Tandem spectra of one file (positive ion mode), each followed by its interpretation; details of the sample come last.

{"id": "F1", "prec_mz": 376.1718, "peak_list": [[86.0969,100,"C5H12N+"],[84.0452,80,"C4H6NO+"],[181.0601,69,"C8H9N2O3+ (loss of C7H17NO5)"],[201.1234,64,"C9H17N2O3+ (loss of C6H9NO5)"],[102.0552,53,"C4H8NO2+"],[199.0703,44,"C8H11N2O4+ (loss of C7H15NO4)"],[132.1031,33],[143.1190,33],[221.1272,29,"C12H17N2O2+ (loss of C3H9NO6)"],[183.1132,29,"C9H15N2O2+ (loss of C6H11NO6)"],[110.0694,23],[341.1720,23],[129.0667,21,"C5H9N2O2+"],[87.0982,18]]}
Call: Best ion formula, uncertain: C15H26N3O8+. Eluted at 111 s.
Chance of each structure for C15H25N3O8 [M+H]+: Glu-Asp-Ile, CCC(C)C(NC(=O)C(CC(=O)O)NC(=O)C(N)CCC(=O)O)C(=O)O: 0.22; Glu-Asp-Leu, CC(C)CC(NC(=O)C(CC(=O)O)NC(=O)C(N)CCC(=O)O)C(=O)O: 0.11; Leu-Asp-Glu, CC(C)CC(N)C(=O)NC(CC(=O)O)C(=O)NC(CCC(=O)O)C(=O)O: 0.03; none of these: 0.64

{"id": "F2", "prec_mz": 120.0803, "peak_list": [[103.0539,100,"C8H7+ (loss of NH3)"],[77.0381,35,"C6H5+ (loss of C2H5N)"],[91.0553,32],[120.0806,26,"C8H10N+ (precursor)"],[95.0471,13],[109.9422,10],[94.0501,9],[105.0441,8],[79.0001,8],[118.0889,7],[104.0562,5],[102.0443,5],[96.9958,5]]}
Call: Ion formula C8H10N+; adduct and structure open. This scan alone may not settle the call. Eluted at 108 s.

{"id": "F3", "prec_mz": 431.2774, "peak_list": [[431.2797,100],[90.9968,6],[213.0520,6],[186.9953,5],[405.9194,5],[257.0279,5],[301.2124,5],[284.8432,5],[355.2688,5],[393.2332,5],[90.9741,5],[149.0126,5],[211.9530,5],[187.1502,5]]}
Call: Best ion formula, uncertain: C24H40NaO5+. This scan alone may not settle the call. Eluted at 287 s.

{"id": "F4", "prec_mz": 588.3018, "peak_list": [[285.1185,100],[187.1071,69,"C8H15N2O3+"],[303.1296,59],[202.0790,44],[188.0690,44],[129.1058,35],[275.1349,25,"C10H19N4O5+"],[304.1308,21],[384.1905,19,"C21H26N3O4+"],[385.1924,16,"C13H29N4O9+"],[467.2429,16],[270.1496,15,"C17H20NO2+"],[439.2357,13],[472.1274,13]]}
Call: Best ion formula, uncertain: C24H42N7O10+. This scan alone may not settle the call. Eluted at 120 s.

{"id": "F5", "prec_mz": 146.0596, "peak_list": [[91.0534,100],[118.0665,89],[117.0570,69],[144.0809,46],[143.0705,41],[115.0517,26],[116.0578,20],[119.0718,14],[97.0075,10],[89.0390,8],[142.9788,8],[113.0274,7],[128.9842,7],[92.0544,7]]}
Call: Ion formula C9H8NO+; adduct and structure open. This scan alone may not settle the call. Eluted at 115 s.

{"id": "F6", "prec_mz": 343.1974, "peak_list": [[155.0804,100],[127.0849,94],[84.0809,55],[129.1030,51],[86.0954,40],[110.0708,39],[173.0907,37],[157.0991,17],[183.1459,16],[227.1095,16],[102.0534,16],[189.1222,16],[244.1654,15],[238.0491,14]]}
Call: Best ion formula, uncertain: C15H27N4O5+. This scan alone may not settle the call. Eluted at 115 s.

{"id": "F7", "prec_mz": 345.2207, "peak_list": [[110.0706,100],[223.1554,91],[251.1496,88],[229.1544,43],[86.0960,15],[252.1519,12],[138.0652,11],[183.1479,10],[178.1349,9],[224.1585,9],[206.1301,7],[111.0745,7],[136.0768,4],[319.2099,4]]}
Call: Probably not a sample metabolite as such: magnesium adduct ion, MgC13H34N2O5Na+. Eluted at 165 s.

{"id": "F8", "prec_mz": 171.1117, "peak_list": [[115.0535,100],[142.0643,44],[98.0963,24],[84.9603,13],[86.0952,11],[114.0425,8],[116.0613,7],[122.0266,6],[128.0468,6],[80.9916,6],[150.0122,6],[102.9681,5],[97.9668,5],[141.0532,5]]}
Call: Best ion formula, uncertain: C8H15N2O2+. Some main peaks are unassigned, so the spectrum may be mixed. Eluted at 124 s.

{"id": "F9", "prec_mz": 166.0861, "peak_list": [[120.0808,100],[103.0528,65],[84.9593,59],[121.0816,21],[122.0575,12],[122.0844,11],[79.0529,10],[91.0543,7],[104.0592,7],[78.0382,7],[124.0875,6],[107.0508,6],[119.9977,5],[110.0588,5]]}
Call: Ion formula C9H12NO2+; adduct and structure open. This scan alone may not settle the call. Eluted at 107 s.

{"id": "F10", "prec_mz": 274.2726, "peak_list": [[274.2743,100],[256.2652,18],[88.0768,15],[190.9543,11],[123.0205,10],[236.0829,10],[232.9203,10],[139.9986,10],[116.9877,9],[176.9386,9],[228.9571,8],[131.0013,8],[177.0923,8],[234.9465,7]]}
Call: Ion formula C16H36NO2+; adduct and structure open. This scan alone may not settle the call. Eluted at 260 s.

{"id": "F11", "prec_mz": 602.2664, "peak_list": [[217.1337,100,"C13H17N2O+"],[245.1304,46],[120.0804,30,"C8H10N+"],[110.0688,28],[116.0716,24],[257.0941,20],[129.1028,19,"C6H13N2O+"],[360.1954,18],[218.1342,15],[167.0784,14],[227.1039,14,"C10H15N2O4+"],[279.1754,13,"C20H23O+"],[396.1450,13,"C22H22NO6+"],[302.1496,13]]}
Call: Likely formula C29H39N5O7S ([M+H]+, ion C29H40N5O7S+). This scan alone may not settle the call. Eluted at 189 s.
Chance of each structure for C29H39N5O7S [M+H]+: CSCCC(NC(=O)C1CCC(=O)N1)C(=O)N1CCCC1C(=O)NC(Cc1ccccc1)C(=O)N1CCCC1C(=O)O (in silico): 0.18; none of these: 0.82

{"id": "F12", "prec_mz": 588.2995, "peak_list": [[187.1078,100,"C8H15N2O3+"],[303.1291,84],[285.1197,78,"C11H17N4O5+"],[202.0780,35],[275.1298,30],[286.1154,26,"C10H16N5O5+"],[402.1957,24],[384.1864,22],[281.1133,21],[366.1795,20,"C21H24N3O3+"],[185.0544,20,"C5H7N5O3+•"],[136.0764,20,"C8H10NO+"],[203.0916,20],[259.1046,18,"C9H15N4O5+"]]}
Call: Best ion formula, uncertain: C24H42N7O10+. This scan alone may not settle the call. Eluted at 121 s.

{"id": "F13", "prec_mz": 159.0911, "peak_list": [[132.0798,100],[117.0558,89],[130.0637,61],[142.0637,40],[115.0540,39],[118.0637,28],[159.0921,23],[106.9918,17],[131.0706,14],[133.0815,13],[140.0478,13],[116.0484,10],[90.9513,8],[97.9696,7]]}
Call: Ion formula C10H11N2+; adduct and structure open. This scan alone may not settle the call. Eluted at 116 s.

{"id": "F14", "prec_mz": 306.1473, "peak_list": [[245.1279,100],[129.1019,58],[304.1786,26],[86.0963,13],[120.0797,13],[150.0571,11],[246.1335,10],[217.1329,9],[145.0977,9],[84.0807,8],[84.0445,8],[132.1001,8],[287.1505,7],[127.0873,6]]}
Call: Best ion formula, uncertain: C12H24N3O4S+. This scan alone may not settle the call. Some main peaks are unassigned, so the spectrum may be mixed. Eluted at 123 s.

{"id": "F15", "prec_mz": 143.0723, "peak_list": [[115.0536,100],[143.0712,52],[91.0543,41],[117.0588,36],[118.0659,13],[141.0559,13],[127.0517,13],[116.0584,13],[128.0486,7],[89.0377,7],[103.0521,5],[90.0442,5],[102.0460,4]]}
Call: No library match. No confident formula. By mass alone: 128.0486 C9H6N+, 115.0536 C9H7+, 91.0543 C7H7+, 89.0377 C7H5+. Possible markers: 91.0543 (benzyl or tropylium). Eluted at 121 s.

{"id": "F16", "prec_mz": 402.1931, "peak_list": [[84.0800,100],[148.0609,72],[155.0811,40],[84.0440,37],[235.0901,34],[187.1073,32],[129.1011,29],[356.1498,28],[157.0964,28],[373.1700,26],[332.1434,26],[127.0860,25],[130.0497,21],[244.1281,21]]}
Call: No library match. No confident formula. Precursor loses C2H6O to 356.1498. By mass alone: 130.0497 C5H8NO3+, 84.0800 C5H10N+, 84.0440 C4H6NO+. Possible markers: 84.0800 (lysine or pipecolate immonium), 84.0440 (glutamate or glutamine fragment). Eluted at 109 s.

{"id": "F17", "prec_mz": 304.1516, "peak_list": [[86.0959,100,"C5H12N+"],[132.1017,36,"C6H14NO2+ (loss of C6H8N2O4)"],[143.1169,31,"C7H15N2O+ (loss of C5H7NO5)"],[84.0817,27,"C5H10N+"],[110.0711,24,"C5H8N3+ (loss of C7H14O6)"],[145.0606,21,"C5H9N2O3+ (loss of C7H13NO3)"],[175.1205,16],[128.0344,15,"C5H6NO3+ (loss of C7H16N2O3)"],[120.0823,13],[189.1237,12,"C8H17N2O3+ (loss of C4H5NO3)"],[213.1119,10,"C11H17O4+ (loss of CH5N3O2)"],[297.1697,9],[99.0532,8],[208.0628,8]]}
Call: Best ion formula, uncertain: C12H22N3O6+. This scan alone may not settle the call. Eluted at 109 s.
Chance of each structure for C12H21N3O6 [M+H]+: Asp-Gly-Leu, CC(C)CC(NC(=O)CNC(=O)C(N)CC(=O)O)C(=O)O: 0.05; Gly-Asp-Ile, CCC(C)C(NC(=O)C(CC(=O)O)NC(=O)CN)C(=O)O: 0.04; Asp-Gly-Ile, CCC(C)C(NC(=O)CNC(=O)C(N)CC(=O)O)C(=O)O: 0.04; none of these: 0.87

{"id": "F18", "prec_mz": 408.1771, "peak_list": [[245.1120,100,"C10H17N2O5+ (loss of C9H9NO2)"],[136.0757,29,"C8H10NO+"],[187.1053,15],[127.0868,12,"C6H11N2O+"],[86.0951,10],[247.1175,10],[130.0509,9],[311.1828,9],[170.0593,9,"C11H8NO+"],[119.0475,8],[84.0447,8,"C4H6NO+"],[120.0783,8],[155.0815,8,"C7H11N2O2+"],[199.0713,8,"C8H11N2O4+"]]}
Call: Likely formula C19H25N3O7 ([M+H]+, ion C19H26N3O7+). Eluted at 112 s.
Chance of each structure for C19H25N3O7 [M+H]+: Tyr-Pro-Glu, NC(Cc1ccc(O)cc1)C(=O)N1CCCC1C(=O)NC(CCC(=O)O)C(=O)O: 0.21; Tyr-Glu-Pro, NC(Cc1ccc(O)cc1)C(=O)NC(CCC(=O)O)C(=O)N1CCCC1C(=O)O: 0.10; Glu-Tyr-Pro, NC(CCC(=O)O)C(=O)NC(Cc1ccc(O)cc1)C(=O)N1CCCC1C(=O)O: 0.08; none of these: 0.61

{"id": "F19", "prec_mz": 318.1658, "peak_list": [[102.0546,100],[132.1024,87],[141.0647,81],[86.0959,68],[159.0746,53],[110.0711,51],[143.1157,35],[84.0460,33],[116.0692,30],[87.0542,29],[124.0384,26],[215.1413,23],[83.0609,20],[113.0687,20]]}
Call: Best ion formula, uncertain: C13H24N3O6+. Eluted at 105 s.

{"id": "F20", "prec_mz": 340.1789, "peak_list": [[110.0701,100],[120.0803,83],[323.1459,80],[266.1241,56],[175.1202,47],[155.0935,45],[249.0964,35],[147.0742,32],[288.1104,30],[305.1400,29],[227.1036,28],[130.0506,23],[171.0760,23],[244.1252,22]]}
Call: Best ion formula, uncertain: C18H22N5O2+. This scan alone may not settle the call. Eluted at 131 s.

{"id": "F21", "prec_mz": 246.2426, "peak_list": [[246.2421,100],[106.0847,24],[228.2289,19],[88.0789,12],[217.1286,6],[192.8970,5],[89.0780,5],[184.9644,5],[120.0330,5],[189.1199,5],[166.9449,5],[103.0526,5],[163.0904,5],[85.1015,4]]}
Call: Best ion formula, uncertain: C14H32NO2+. Eluted at 218 s.

{"id": "F22", "prec_mz": 261.0907, "peak_list": [[195.0764,100,"C9H11N2O3+ (loss of CH6OS)"],[84.0798,50,"C5H10N+ (loss of C5H7NO4S)"],[120.0809,35,"C8H10N+ (loss of C2H7NO4S)"],[167.0801,32],[139.0490,26],[86.0979,16],[155.0933,15],[157.1342,15,"C8H17N2O+ (loss of C2O3S)"],[167.1108,14],[131.0033,14],[104.0500,13,"C7H6N+ (loss of C3H11NO4S)"],[143.1218,12],[176.0229,12],[94.0672,12]]}
Call: Tentatively PyroGlu-Met, CSCCC(NC(=O)C1CCC(=O)N1)C(=O)O or a related isomer (C10H16N2O4S, [M+H]+). This scan alone may not settle the call. Eluted at 127 s.
Chance of each structure for C10H16N2O4S [M+H]+: PyroGlu-Met, CSCCC(NC(=O)C1CCC(=O)N1)C(=O)O: 0.11; none of these: 0.89

{"id": "F23", "prec_mz": 552.3750, "peak_list": [[229.1559,100,"C11H21N2O3+"],[211.1440,61,"C11H19N2O2+"],[183.1491,44,"C10H19N2O+"],[86.0959,24,"C5H12N+"],[324.2330,14],[552.3697,14,"C28H50N5O6+ (precursor)"],[230.1565,9],[306.2156,9],[129.1003,9],[120.0783,9],[212.1465,7],[450.6708,7],[84.0798,6,"C5H10N+"],[542.2635,5]]}
Call: Likely formula C28H49N5O6 ([M+H]+, ion C28H50N5O6+). This scan alone may not settle the call. Eluted at 187 s.
Chance of each structure for C28H49N5O6 [M+H]+: CCC(C)C(N)C(=O)N1CCCC1C(=O)NC(C(=O)N1CCCC1C(=O)NC(C(=O)O)C(C)CC)C(C)CC (in silico): 0.12; none of these: 0.88

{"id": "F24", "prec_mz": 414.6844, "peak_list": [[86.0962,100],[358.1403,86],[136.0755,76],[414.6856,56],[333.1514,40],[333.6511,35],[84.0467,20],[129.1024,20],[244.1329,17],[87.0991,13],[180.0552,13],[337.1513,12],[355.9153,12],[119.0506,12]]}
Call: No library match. No confident formula. By mass alone: 129.1024 C6H13N2O+, 86.0962 C5H12N+. Possible markers: 86.0962 (leucine or isoleucine immonium). Eluted at 178 s.

{"id": "F25", "prec_mz": 448.1826, "peak_list": [[159.0899,100],[170.0605,52,"C11H8NO+"],[130.0466,35],[285.0824,35,"C10H13N4O6+ (loss of C10H13NO)"],[132.0803,34,"C9H10N+"],[84.0444,25,"C4H6NO+"],[262.1057,22],[147.0740,20],[170.0957,19,"C12H12N+"],[202.0846,18],[216.1202,18],[396.1183,18],[127.0922,18],[200.0851,18]]}
Call: Best ion formula, uncertain: C20H26N5O7+. Eluted at 109 s.
Chance of each structure for C20H25N5O7 [M+H]+: NC(=O)CCC(NC(=O)C(CC(=O)O)NC(=O)C(N)Cc1c[nH]c2ccccc12)C(=O)O: 0.22; NC(=O)CC(NC(=O)C(CCC(=O)O)NC(=O)C(N)Cc1c[nH]c2ccccc12)C(=O)O: 0.04; NC(=O)CCC(NC(=O)C(Cc1c[nH]c2ccccc12)NC(=O)C(N)CC(=O)O)C(=O)O: 0.03; none of these: 0.71

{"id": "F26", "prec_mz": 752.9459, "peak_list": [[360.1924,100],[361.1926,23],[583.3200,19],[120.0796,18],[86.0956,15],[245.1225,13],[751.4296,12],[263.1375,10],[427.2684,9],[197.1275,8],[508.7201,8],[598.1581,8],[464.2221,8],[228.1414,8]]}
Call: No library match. No confident formula. By mass alone: 86.0956 C5H12N+. Eluted at 207 s.

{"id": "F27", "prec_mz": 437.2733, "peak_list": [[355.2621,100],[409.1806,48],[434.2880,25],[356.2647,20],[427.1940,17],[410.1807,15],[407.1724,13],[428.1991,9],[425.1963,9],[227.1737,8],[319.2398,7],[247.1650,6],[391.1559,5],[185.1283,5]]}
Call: Best ion formula, uncertain: C25H41O4S+. This scan alone may not settle the call. Some main peaks are unassigned, so the spectrum may be mixed. Eluted at 293 s.

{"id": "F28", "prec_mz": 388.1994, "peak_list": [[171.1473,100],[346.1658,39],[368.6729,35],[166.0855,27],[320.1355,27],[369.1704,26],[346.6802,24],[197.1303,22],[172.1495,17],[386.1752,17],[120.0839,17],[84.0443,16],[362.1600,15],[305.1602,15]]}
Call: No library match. No confident formula. Precursor loses C5H8 to 320.1355. By mass alone: 84.0443 C4H6NO+. Possible markers: 84.0443 (glutamate or glutamine fragment). Eluted at 186 s.

{"id": "F29", "prec_mz": 229.1547, "peak_list": [[116.0706,100,"C5H10NO2+ (loss of C6H11NO)"],[86.0963,85,"C5H12N+ (loss of C6H9NO3)"],[215.0907,16],[121.0812,14],[129.1002,13],[201.1161,13],[140.0960,13],[84.9642,12],[136.1116,11,"C9H14N+ (loss of C2H7NO3)"],[145.0266,11],[167.1154,11],[145.9533,10],[85.1000,10],[155.0000,10]]}
Call: Likely formula C11H20N2O3 ([M+H]+, ion C11H21N2O3+). Eluted at 107 s.
Chance of each structure for C11H20N2O3 [M+H]+: H-Ile-Pro-OH, CCC(C)C(N)C(=O)N1CCCC1C(=O)O: 0.07; Leucylproline, CC(C)CC(N)C(=O)N1CCCC1C(=O)O: 0.06; none of these: 0.87

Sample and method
Organism or sample type: Gardnerella vaginalis
Acquired on: maXis
Preparation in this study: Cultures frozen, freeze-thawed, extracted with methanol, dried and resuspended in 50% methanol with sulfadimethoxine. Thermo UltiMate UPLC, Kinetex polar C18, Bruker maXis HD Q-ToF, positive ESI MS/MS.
This injection: medium: reinforced clostridial medium with bile salts; material: bacterial culture; strain: Gardnerella vaginalis JCP8151B; method: polar C18 reverse phase, positive ESI, maXis Q-ToF; time: 72 h anaerobic incubation; extract: methanol
Title: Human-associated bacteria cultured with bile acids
